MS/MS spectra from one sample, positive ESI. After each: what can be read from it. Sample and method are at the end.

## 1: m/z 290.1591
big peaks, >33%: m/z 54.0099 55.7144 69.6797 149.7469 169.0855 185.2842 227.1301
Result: Tentative composition C13H24NO6+. This scan alone may not settle the call. Much of the strong signal is not assigned to this ion. tR 399 s. Energy setting: 30.

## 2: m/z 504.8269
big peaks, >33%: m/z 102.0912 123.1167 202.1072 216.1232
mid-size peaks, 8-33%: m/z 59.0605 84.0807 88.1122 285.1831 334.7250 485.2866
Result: Fragments with one fitting formula: 123.1167 C9H15+, 102.0912 C5H12NO+, 88.1122 C5H14N+, 84.0807 C5H10N+, 59.0605 C2H7N2+. Commonly read as 84.0807 (lysine or pipecolate immonium), though other structures fit. The spectrum may be mixed. tR 276 s. Energy setting: 30.

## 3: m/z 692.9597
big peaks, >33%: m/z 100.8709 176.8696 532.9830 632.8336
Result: Reads as inorganic or metal-containing ion. Estimated probability 0.65. tR 400 s. Energy setting: 30.

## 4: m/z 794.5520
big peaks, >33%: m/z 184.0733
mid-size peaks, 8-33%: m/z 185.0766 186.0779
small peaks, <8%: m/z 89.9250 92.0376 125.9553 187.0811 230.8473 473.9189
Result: Tentatively the lipid PC 36:7 (C44H74NO8P, [M+NH4]+). What was isolated is the M+1 isotope of that ion. Estimated probability 0.66. tR 432 s. Energy setting: 30.

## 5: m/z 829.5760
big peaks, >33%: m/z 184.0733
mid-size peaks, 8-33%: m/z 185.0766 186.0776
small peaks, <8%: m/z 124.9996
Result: Tentative composition C45H83NO10P+. What was isolated is the M+1 isotope of that ion. Estimated probability 0.69. tR 391 s. Energy setting: 30.

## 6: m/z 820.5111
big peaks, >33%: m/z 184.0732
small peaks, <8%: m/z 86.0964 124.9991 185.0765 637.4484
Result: Tentative composition C43H76NNaO10P+. Another ion of the same compound would help confirm this. Estimated probability 0.76. The spectrum may be mixed. tR 271 s. Energy setting: 30.

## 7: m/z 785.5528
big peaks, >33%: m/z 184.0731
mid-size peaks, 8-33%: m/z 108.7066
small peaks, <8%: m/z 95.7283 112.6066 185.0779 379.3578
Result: Tentative composition C43H79NO9P+. tR 393 s. Energy setting: 30.

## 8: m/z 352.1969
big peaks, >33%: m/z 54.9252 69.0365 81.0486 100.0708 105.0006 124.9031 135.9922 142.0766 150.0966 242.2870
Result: Tentative composition C15H30NO8+. Another ion of the same compound would help confirm this. Much of the strong signal is not assigned to this ion. tR 396 s. Energy setting: 30.

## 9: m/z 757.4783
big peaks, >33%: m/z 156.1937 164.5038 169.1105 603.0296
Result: The ion is C42H71NaO8P+. Another ion of the same compound would help confirm this. Much of the strong signal is not assigned to this ion. tR 402 s. Energy setting: 30.

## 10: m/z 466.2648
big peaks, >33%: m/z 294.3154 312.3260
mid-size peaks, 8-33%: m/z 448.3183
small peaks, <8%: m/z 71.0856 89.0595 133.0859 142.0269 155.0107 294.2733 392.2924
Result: Tentative composition C21H40NO10+. The call may need more than this one scan. Estimated probability 0.60. The spectrum may be mixed. tR 274 s. Energy setting: 30.
Annotated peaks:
- 89.0595 C4H9O2+

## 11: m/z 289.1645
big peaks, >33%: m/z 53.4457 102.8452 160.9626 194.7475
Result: Tentative composition C14H25O6+. Another ion of the same compound would help confirm this. Much of the strong signal is not assigned to this ion. tR 368 s. Energy setting: 30.

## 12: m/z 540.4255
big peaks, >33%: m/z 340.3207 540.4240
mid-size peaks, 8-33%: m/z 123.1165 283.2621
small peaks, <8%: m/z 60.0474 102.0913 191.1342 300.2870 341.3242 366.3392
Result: C31H58NO6+; most likely C31H57NO6 as [M+H]+. No structure assigned. Estimated probability 0.80. tR 397 s. Energy setting: 30.
Possible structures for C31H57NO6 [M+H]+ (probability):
- CCCCCCCCCCCCCCCC(=O)OCCN1C(C)(C)CC(OC(=O)CCC(=O)O)CC1(C)C (in silico) (0.23)
- other (0.77)
Annotated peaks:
- 540.4240 C31H58NO6+ precursor
- 340.3207 C21H42NO2+
- 283.2621 C18H35O2+
- 123.1165 C9H15+
- 102.0913 C5H12NO+

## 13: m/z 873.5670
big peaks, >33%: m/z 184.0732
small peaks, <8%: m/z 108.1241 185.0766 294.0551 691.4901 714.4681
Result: Tentative composition C46H83NO12P+. What was isolated is the M+1 isotope of that ion. Estimated probability 0.70. tR 316 s. Energy setting: 30.

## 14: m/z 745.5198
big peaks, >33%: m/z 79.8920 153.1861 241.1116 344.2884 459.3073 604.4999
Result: Tentative composition C40H75NO9P+. What was isolated is the M+1 isotope of that ion. tR 429 s. Energy setting: 30.

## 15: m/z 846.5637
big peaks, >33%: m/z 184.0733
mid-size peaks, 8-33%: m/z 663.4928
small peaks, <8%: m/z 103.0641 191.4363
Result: C48H81NO9P+; most likely C48H80NO9P as [M+H]+. No structure assigned. Estimated probability 0.72. tR 408 s. Energy setting: 30.
Annotated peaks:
- 663.4928 C36H72O8P+
- 184.0733 C5H15NO4P+

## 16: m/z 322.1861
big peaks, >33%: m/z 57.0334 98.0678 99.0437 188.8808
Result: Tentative composition C14H28NO7+. Estimated probability 0.54. tR 321 s. Energy setting: 30.
Annotated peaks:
- 99.0437 C5H7O2+
- 57.0334 C3H5O+

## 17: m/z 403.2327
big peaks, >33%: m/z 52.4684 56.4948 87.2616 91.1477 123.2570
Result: Tentative composition C20H35O8+. Another ion of the same compound would help confirm this. Much of the strong signal is not assigned to this ion. tR 402 s. Energy setting: 30.

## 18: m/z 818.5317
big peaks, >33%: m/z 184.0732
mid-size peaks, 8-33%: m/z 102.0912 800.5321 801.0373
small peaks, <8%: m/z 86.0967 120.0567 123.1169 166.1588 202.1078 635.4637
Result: Likely the lipid PC 38:8;O (C46H76NO9P, [M+H]+). This scan alone may not settle the call. Estimated probability 0.88. tR 321 s. Energy setting: 30.
Annotated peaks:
- 635.4637 C34H68O8P+
- 202.1078 C9H16NO4+
- 184.0732 C5H15NO4P+
- 166.1588 C11H20N+
- 123.1169 C9H15+
- 102.0912 C5H12NO+

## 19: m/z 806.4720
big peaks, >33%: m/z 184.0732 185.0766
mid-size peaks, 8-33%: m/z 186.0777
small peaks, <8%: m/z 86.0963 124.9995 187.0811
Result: Tentative composition C45H70NNaO8P+. Another ion of the same compound would help confirm this. Estimated probability 0.89. The spectrum may be mixed. tR 423 s. Energy setting: 30.
Annotated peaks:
- 86.0963 C5H12N+

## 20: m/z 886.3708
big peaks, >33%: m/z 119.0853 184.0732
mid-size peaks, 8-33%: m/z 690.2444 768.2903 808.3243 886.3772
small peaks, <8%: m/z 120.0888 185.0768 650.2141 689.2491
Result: Fragments with one fitting formula: 119.0853 C9H11+. The spectrum may be mixed. tR 283 s. Energy setting: 30.

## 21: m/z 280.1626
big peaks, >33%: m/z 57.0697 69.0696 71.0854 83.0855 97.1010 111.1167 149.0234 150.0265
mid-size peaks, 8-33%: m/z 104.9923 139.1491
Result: The ion is C16H23O4+. What was isolated is the M+1 isotope of that ion. Estimated probability 0.98. The spectrum may be mixed. tR 299 s. Energy setting: 30.

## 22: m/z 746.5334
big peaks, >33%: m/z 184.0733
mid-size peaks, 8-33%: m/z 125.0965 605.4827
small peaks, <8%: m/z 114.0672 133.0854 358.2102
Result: Tentatively the lipid PC 32:2;O (C40H76NO9P, [M+H]+). Estimated probability 0.55. tR 346 s. Energy setting: 30.
Annotated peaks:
- 184.0733 C5H15NO4P+
- 125.0965 C8H13O+

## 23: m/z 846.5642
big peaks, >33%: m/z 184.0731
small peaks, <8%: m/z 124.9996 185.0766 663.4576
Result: Tentatively the lipid PC 40:7;O2 (C48H82NO10P, [M+H-H2O]+). Estimated probability 0.64. The spectrum may be mixed. tR 279 s. Energy setting: 30.
Annotated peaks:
- 184.0731 C5H15NO4P+

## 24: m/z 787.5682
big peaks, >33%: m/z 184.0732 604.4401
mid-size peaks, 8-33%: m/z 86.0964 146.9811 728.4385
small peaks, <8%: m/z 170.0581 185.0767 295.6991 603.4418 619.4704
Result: Tentative composition C43H81NO9P+. The spectrum may be mixed. tR 425 s. Energy setting: 30.

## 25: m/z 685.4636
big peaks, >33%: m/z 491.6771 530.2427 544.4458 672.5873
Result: Tentative composition C37H67NO8P+. What was isolated is the M+1 isotope of that ion. tR 437 s. Energy setting: 30.

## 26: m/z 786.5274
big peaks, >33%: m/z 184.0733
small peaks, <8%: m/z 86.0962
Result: Tentative composition C42H77NO10P+. Estimated probability 0.79. The spectrum may be mixed. tR 405 s. Energy setting: 30.
Annotated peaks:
- 184.0733 C5H15NO4P+

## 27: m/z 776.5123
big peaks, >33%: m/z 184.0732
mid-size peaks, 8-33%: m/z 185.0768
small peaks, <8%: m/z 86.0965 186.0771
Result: Tentative composition C44H73NO8P+. What was isolated is the M+2 isotope of that ion. Estimated probability 0.79. tR 336 s. Energy setting: 30.

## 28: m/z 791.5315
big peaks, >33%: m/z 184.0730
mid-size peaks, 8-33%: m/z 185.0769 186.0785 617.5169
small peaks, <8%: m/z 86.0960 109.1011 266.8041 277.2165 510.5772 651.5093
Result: Fragments with one fitting formula: 109.1011 C8H13+, 86.0960 C5H12N+. tR 378 s. Energy setting: 30.

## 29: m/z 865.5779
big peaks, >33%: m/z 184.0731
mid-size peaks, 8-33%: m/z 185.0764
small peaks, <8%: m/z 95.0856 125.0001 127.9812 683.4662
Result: Tentatively the lipid PC 40:7;O2 (C48H82NO10P, [M+H]+). What was isolated is the M+1 isotope of that ion. Estimated probability 0.67. tR 328 s. Energy setting: 30.

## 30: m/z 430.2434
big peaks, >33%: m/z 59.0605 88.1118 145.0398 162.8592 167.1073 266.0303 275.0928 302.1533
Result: Tentative composition C21H36NO8+. Another ion of the same compound would help confirm this. Much of the strong signal is not assigned to this ion. The spectrum may be mixed. tR 362 s. Energy setting: 30.

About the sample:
Source: Caenorhabditis elegans
Instrument: Thermo Orbitrap ID-X Tribrid
Study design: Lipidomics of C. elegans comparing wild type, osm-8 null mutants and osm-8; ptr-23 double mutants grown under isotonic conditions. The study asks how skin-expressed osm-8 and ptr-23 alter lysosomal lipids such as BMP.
Genotype: wild type
Medium: NGM plates with OP50, 51 mM NaCl
Material: whole worms (day 1 adults)
Method: positive mode lipidomics, C18
Time: day 1 adult
Data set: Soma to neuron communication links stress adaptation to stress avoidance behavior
